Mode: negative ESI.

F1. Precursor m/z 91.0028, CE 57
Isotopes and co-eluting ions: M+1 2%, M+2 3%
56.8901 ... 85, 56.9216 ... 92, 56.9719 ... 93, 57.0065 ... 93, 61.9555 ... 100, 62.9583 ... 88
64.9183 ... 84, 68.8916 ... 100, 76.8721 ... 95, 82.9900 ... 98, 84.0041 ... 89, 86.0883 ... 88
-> Likely inorganic or metal-containing ion. Eluted at 1.2 min.

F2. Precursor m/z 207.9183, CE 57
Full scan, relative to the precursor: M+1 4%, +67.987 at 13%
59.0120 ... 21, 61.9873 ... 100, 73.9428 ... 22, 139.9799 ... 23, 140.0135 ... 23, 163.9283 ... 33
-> Likely inorganic or metal-containing ion. Eluted at 1.9 min.

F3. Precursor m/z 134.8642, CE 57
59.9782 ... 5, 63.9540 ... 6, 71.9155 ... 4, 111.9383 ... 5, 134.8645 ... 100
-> Likely inorganic or metal-containing ion. Eluted at 2.3 min.

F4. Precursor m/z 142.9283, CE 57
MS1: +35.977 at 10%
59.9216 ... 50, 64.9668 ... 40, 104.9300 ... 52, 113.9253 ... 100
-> Likely inorganic or metal-containing ion. Eluted at 2.6 min.

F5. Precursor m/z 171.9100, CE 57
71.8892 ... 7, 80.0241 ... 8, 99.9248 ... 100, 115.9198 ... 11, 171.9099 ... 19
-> Likely inorganic or metal-containing ion. Eluted at 2.9 min.

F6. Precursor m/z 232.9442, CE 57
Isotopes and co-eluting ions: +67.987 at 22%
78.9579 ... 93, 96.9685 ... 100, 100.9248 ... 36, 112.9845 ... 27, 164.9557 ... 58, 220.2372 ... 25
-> Likely inorganic or metal-containing ion. Eluted at 2.9 min.

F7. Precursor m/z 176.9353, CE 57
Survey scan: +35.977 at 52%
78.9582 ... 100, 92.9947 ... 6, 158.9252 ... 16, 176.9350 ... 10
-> Likely inorganic or metal-containing ion. Eluted at 2.9 min.

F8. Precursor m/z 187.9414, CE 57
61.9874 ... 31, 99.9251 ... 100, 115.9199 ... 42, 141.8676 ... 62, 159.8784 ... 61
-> Likely inorganic or metal-containing ion. Eluted at 3.2 min.

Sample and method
Mass spectrometer: Thermo Q Exactive HF hybrid Orbitrap
Run type: blank
Data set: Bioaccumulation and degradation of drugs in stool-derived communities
